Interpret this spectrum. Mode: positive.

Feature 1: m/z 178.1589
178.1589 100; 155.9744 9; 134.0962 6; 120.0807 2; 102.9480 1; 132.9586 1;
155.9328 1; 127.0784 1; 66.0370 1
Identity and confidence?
Fragments: 134.0962 C9H12N+, 120.0807 C8H10N+. Ion formula probably C12H20N+. tR 562 s.

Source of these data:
Sample origin: Rattus norvegicus
MS platform: Q Exactive
Study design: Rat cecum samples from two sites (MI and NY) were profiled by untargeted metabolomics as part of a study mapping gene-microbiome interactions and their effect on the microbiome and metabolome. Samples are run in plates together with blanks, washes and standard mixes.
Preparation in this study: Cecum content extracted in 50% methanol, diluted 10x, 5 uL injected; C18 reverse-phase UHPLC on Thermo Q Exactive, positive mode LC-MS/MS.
Sample: material: cecum; method: C18 reverse phase, positive mode, Q Exactive; setting: site NY; extract: 50% MeOH
Project: CMI - SEED - Cecum Metabolomics
Keywords: rat, cecum, SEED, CMI
